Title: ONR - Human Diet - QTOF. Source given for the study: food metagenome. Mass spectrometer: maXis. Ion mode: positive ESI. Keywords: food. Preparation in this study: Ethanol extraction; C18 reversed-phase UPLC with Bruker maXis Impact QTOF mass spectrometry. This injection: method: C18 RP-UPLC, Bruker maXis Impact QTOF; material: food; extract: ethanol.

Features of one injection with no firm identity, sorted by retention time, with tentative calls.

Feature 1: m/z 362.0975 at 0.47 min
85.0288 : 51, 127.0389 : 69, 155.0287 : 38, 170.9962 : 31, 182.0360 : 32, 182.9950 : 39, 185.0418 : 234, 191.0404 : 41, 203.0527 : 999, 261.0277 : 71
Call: By mass alone: 127.0389 C6H7O3+, 85.0288 C4H5O2+.

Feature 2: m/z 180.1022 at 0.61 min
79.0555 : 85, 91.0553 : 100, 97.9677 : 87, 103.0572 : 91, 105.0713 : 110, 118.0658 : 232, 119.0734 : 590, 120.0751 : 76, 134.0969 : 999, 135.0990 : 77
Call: C10H14NO2+; most likely C10H13NO2 as [M+H]+. No structure assigned. A better scan would help confirm this.
Assigned peaks: 91.0553 C7H7+; 118.0658 C8H8N+; 119.0734 C8H9N+•; 134.0969 C9H12N+

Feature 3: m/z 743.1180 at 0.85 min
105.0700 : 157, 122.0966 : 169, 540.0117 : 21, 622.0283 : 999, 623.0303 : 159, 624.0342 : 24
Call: By mass alone: 122.0966 C8H12N+, 105.0700 C8H9+.

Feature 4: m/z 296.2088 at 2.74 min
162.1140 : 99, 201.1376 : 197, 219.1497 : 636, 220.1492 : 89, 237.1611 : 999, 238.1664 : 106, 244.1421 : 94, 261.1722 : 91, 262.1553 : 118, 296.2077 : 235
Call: Tentative composition C14H26N5O2+.
Assigned peaks: 219.1497 C13H19N2O+; 237.1611 C13H21N2O2+; 261.1722 C14H21N4O+; 296.2077 precursor

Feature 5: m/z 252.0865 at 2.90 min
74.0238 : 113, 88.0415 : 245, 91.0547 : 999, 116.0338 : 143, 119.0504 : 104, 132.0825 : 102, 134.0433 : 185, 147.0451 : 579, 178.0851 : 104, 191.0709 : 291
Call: By mass alone: 91.0547 C7H7+, 74.0238 C2H4NO2+.

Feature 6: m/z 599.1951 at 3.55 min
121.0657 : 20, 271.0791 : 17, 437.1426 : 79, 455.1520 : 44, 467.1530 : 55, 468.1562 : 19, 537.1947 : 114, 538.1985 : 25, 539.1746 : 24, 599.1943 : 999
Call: [M+Na]+ of C25H36O15; a weak lead is CC(O)(CC(=O)O)CC(=O)OCC1OC(OCCc2ccc(O)cc2)C(OC2OCC(O)(CO)C2O)C(O)C1O or something close to it.
Possible structures for C25H36O15 [M+Na]+ (probability): CC(O)(CC(=O)O)CC(=O)OCC1OC(OCCc2ccc(O)cc2)C(OC2OCC(O)(CO)C2O)C(O)C1O 0.51; none of these 0.49
Assigned peaks: 121.0657 C8H9O+; 271.0791 C10H16NaO7+; 437.1426 C19H26NaO10+; 455.1520 C19H28NaO11+; 467.1530 C20H28NaO11+; 537.1947 C24H34NaO12+; 539.1746 C23H32NaO13+; 599.1943 precursor

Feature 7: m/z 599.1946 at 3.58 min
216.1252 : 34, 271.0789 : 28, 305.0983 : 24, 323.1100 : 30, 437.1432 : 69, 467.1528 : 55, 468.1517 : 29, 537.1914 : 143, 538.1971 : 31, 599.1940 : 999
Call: Tentative composition C25H36NaO15+. A better scan would help confirm this.

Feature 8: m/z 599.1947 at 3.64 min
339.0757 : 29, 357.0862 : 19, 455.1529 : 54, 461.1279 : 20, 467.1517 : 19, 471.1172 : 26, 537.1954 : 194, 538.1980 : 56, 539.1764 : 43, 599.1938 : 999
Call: [M+Na]+ of C25H36O15; a weak lead is CC(O)(CC(=O)O)CC(=O)OCC1OC(OCCc2ccc(O)cc2)C(OC2OCC(O)(CO)C2O)C(O)C1O or something close to it.
Possible structures for C25H36O15 [M+Na]+ (probability): CC(O)(CC(=O)O)CC(=O)OCC1OC(OCCc2ccc(O)cc2)C(OC2OCC(O)(CO)C2O)C(O)C1O 0.21; none of these 0.79
Assigned peaks: 455.1529 C19H28NaO11+; 461.1279 C17H26NaO13+; 467.1517 C20H28NaO11+; 537.1954 C24H34NaO12+; 539.1764 C25H31O13+; 599.1938 precursor

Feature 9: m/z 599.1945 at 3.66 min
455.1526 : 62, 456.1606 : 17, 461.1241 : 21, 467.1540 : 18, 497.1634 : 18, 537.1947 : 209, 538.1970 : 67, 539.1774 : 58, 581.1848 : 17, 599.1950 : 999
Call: C25H36NaO15+; most likely C25H36O15 as [M+Na]+. No structure assigned.
Possible structures for C25H36O15 [M+Na]+ (probability): CC(O)(CC(=O)O)CC(=O)OCC1OC(OCCc2ccc(O)cc2)C(OC2OCC(O)(CO)C2O)C(O)C1O 0.21; none of these 0.79
Assigned peaks: 455.1526 C19H28NaO11+; 467.1540 C20H28NaO11+; 497.1634 C21H30NaO12+; 537.1947 C24H34NaO12+; 539.1774 C25H31O13+; 581.1848 C25H34NaO14+; 599.1950 precursor

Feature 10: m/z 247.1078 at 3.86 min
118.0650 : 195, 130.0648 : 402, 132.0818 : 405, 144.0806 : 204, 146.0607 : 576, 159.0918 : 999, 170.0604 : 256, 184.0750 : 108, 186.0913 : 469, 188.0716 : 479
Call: Likely N-Acetyltryptophan, CC(=O)NC(Cc1c[nH]c2ccccc12)C(=O)O (C13H14N2O3, [M+H]+). Likely class: Carboxylic acids and derivatives.
Possible structures for C13H14N2O3 [M+H]+ (probability): N-Acetyltryptophan, CC(=O)NC(Cc1c[nH]c2ccccc12)C(=O)O 0.81; none of these 0.19
Assigned peaks: 118.0650 C8H8N+ from *c1c[nH]c2ccccc12; 130.0648 C9H8N+ indolylmethyl (quinolinium); 132.0818 C9H10N+ from *Cc1c[nH]c2ccccc12; 144.0806 C10H10N+; 146.0607 C9H8NO+; 159.0918 C10H11N2+ tryptophan immonium; 170.0604 C11H8NO+; 186.0913 C12H12NO+; 188.0716 C11H10NO2+ from *C(Cc1c[nH]c2ccccc12)C(=O)O

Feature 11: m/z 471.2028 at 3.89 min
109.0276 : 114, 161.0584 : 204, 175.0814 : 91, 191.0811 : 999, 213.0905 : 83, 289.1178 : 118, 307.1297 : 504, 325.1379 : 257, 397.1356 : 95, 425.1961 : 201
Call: The ion is C26H31O8+. A better scan would help confirm this. Some main peaks are unassigned, so the spectrum may be mixed.

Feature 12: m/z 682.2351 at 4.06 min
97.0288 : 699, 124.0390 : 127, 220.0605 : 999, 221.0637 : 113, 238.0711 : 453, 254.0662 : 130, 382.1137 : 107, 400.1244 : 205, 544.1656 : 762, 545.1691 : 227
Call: C31H40NO16+; most likely C31H39NO16 as [M+H]+. No structure assigned.
Assigned peaks: 97.0288 C5H5O2+; 124.0390 C6H6NO2+; 220.0605 C11H10NO4+; 238.0711 C11H12NO5+; 254.0662 C11H12NO6+; 382.1137 C17H20NO9+; 400.1244 C17H22NO10+; 544.1656 C23H30NO14+

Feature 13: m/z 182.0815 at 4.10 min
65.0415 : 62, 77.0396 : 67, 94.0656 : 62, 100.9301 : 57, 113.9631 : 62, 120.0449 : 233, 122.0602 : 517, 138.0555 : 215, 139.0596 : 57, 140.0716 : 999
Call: C9H12NO3+; most likely C9H11NO3 as [M+H]+. No structure assigned.
Assigned peaks: 77.0396 C6H5+; 94.0656 C6H8N+; 120.0449 C7H6NO+; 122.0602 C7H8NO+; 138.0555 C7H8NO2+; 140.0716 C7H10NO2+

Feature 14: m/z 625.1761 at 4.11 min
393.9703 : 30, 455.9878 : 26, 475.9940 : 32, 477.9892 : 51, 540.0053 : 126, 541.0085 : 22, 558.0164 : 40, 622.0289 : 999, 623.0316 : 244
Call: The ion is C28H33O16+. Some main peaks are unassigned, so the spectrum may be mixed.

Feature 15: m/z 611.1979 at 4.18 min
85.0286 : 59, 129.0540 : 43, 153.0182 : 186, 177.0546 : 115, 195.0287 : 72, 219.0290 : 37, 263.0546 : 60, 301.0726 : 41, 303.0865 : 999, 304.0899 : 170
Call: [M+H]+ of C28H34O15; a weak lead is Hesperidin, COc1ccc(C2CC(=O)c3c(O)cc(OC4OC(COC5OC(C)C(O)C(O)C5O)C(O)C(O)C4O)cc3O2)cc1O or something close to it. Likely class: Flavonoids.
Possible structures for C28H34O15 [M+H]+ (probability): Hesperidin, COc1ccc(C2CC(=O)c3c(O)cc(OC4OC(COC5OC(C)C(O)C(O)C5O)C(O)C(O)C4O)cc3O2)cc1O 0.52; Neohesperidin, COc1ccc(C2CC(=O)c3c(O)cc(OC4OC(CO)C(O)C(O)C4OC4OC(C)C(O)C(O)C4O)cc3O2)cc1O 0.15; none of these 0.33
Assigned peaks: 85.0286 C4H5O2+; 129.0540 C6H9O3+; 153.0182 C7H5O4+; 177.0546 C10H9O3+; 195.0287 C9H7O5+; 263.0546 C13H11O6+; 303.0865 C16H15O6+

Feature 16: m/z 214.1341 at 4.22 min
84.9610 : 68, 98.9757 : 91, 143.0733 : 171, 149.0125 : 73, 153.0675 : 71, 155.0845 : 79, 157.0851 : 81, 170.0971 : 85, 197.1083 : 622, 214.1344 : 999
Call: Tentative composition C13H16N3+. The call may need more than this one scan.
Assigned peaks: 143.0733 C10H9N+•; 170.0971 C12H12N+; 197.1083 C13H13N2+; 214.1344 precursor

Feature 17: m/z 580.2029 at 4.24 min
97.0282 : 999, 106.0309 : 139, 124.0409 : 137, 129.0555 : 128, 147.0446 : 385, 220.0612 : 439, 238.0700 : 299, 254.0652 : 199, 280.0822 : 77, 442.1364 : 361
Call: C27H34NO13+; most likely C27H33NO13 as [M+H]+. No structure assigned.
Assigned peaks: 97.0282 C5H5O2+; 129.0555 C6H9O3+; 147.0446 C9H7O2+; 220.0612 C11H10NO4+; 280.0822 C13H14NO6+; 442.1364 C19H24NO11+

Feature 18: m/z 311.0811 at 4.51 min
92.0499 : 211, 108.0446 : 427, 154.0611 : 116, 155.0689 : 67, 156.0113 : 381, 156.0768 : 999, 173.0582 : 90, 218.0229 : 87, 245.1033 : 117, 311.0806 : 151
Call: Likely Sulfadimethoxine, COc1cc(NS(=O)(=O)c2ccc(N)cc2)nc(OC)n1 (C12H14N4O4S, [M+H]+).
Possible structures for C12H14N4O4S [M+H]+ (probability): Sulfadimethoxine, COc1cc(NS(=O)(=O)c2ccc(N)cc2)nc(OC)n1 0.79; sulphamoprine, COc1cc(OC)nc(NS(=O)(=O)c2ccc(N)cc2)n1 0.09; Sulfadoxine, COc1ncnc(NS(=O)(=O)c2ccc(N)cc2)c1OC 0.05; none of these 0.07
Assigned peaks: 92.0499 C6H6N+ from *c1ccc(N)cc1; 108.0446 C6H6NO+; 154.0611 C6H8N3O2+ from *Nc1cc(OC)nc(OC)n1; 156.0113 C6H6NO2S+ from *S(=O)(=O)c1ccc(N)cc1; 156.0768 C6H10N3O2+ from *Nc1cc(OC)nc(OC)n1; 218.0229 C6H8N3O4S+ from *S(=O)(=O)Nc1cc(OC)nc(OC)n1; 245.1033 C12H13N4O2+; 311.0806 precursor

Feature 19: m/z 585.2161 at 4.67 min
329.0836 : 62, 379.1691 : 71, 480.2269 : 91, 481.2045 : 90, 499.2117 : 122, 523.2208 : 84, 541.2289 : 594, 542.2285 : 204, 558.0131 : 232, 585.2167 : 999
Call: Tentative composition C25H38NaO14+. A better scan would help confirm this.

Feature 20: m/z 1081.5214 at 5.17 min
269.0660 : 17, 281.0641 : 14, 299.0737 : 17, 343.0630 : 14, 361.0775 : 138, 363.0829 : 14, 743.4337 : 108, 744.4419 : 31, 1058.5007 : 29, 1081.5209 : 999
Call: C52H82NaO22+; most likely C52H82O22 as [M+Na]+. No structure assigned.
Assigned peaks: 269.0660 C12H13O7+; 281.0641 C11H14NaO7+; 299.0737 C11H16NaO8+; 343.0630 C12H16NaO10+; 361.0775 C14H17O11+; 743.4337 C40H64NaO11+; 744.4419 C40H65NaO11+•; 1081.5209 precursor

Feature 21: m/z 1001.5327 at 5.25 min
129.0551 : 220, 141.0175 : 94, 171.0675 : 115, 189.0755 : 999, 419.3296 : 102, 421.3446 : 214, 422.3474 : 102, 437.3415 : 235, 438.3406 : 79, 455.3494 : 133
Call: C50H81O20+; most likely C50H80O20 as [M+H]+. No structure assigned.
Assigned peaks: 129.0551 C6H9O3+; 141.0175 C6H5O4+; 189.0755 C8H13O5+; 437.3415 C30H45O2+

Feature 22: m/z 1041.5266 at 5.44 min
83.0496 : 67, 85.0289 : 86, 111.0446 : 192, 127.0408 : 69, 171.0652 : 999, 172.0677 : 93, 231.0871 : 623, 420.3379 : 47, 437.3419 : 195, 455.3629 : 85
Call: Tentative composition C52H81O21+.
Assigned peaks: 83.0496 C5H7O+; 85.0289 C4H5O2+; 111.0446 C6H7O2+; 171.0652 C8H11O4+; 231.0871 C10H15O6+; 437.3419 C30H45O2+

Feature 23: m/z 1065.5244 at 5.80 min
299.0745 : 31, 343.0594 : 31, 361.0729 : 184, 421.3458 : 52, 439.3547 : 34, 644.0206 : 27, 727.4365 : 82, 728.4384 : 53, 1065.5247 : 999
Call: C52H82NaO21+; most likely C52H82O21 as [M+Na]+. No structure assigned.

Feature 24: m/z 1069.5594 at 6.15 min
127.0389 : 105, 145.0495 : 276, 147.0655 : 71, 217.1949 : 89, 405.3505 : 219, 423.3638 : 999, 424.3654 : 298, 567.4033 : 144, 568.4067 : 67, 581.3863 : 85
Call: Likely Soyasaponin bg, CC1=C(O)C(=O)CC(OC2CC(C)(C)CC3C4=CCC5C6(C)CCC(OC7OC(C(=O)O)C(O)C(O)C7OC7OC(CO)C(O)C(O)C7OC7OC(C)C(O)C(O)C7O)C(C)(CO)C6CCC5(C)C4(C)CCC23C)O1 or a close isomer (C54H84O21, [M+H]+).
Possible structures for C54H84O21 [M+H]+ (probability): Soyasaponin bg, CC1=C(O)C(=O)CC(OC2CC(C)(C)CC3C4=CCC5C6(C)CCC(OC7OC(C(=O)O)C(O)C(O)C7OC7OC(CO)C(O)C(O)C7OC7OC(C)C(O)C(O)C7O)C(C)(CO)C6CCC5(C)C4(C)CCC23C)O1 0.71; none of these 0.29
Assigned peaks: 127.0389 C6H7O3+; 145.0495 C6H9O4+; 147.0655 C6H11O4+; 217.1949 C16H25+; 423.3638 C30H47O+

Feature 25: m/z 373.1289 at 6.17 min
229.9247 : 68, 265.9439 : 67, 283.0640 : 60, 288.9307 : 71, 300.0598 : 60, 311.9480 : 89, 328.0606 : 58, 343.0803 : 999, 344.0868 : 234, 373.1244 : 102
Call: C20H21O7+; most likely C20H20O7 as [M+H]+. No structure assigned.

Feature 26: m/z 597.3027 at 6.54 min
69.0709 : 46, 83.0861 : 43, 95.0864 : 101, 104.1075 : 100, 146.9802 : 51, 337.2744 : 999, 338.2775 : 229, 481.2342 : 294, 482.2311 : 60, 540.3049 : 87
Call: Tentatively the lipid LPI 18:2 (C27H49O12P, [M+H]+).
Assigned peaks: 69.0709 C5H9+; 83.0861 C6H11+; 95.0864 C7H11+; 337.2744 C21H37O3+; 481.2342 C25H38O7P+

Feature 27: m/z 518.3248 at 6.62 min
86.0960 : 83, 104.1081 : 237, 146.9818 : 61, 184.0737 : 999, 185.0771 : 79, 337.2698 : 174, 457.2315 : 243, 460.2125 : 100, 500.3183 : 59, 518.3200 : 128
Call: C26H49NO7P+; most likely C26H48NO7P as [M+H]+. No structure assigned. Likely class: Glycerophospholipids. A better scan would help confirm this.
Assigned peaks: 86.0960 C5H12N+; 104.1081 C5H14NO+; 184.0737 C5H15NO4P+

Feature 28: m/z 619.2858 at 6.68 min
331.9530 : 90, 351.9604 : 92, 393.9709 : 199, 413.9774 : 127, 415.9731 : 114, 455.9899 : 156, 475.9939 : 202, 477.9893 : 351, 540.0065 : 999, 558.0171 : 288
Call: The ion is C27H49NaO12P+. A better scan would help confirm this. Some main peaks are unassigned, so the spectrum may be mixed.

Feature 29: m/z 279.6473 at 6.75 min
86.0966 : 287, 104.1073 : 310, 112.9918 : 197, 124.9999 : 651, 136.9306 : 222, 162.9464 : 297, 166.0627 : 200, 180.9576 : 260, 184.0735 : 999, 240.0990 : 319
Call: Unknown.

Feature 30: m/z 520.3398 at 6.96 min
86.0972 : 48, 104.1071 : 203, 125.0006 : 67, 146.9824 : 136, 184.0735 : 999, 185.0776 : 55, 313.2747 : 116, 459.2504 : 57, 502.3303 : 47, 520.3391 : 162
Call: Tentatively the lipid LPC 18:2 (C26H50NO7P, [M+H]+).
Assigned peaks: 86.0972 C5H12N+; 104.1071 C5H14NO+; 125.0006 C2H6O4P+; 184.0735 C5H15NO4P+; 313.2747 C19H37O3+; 502.3303 C26H49NO6P+; 520.3391 precursor
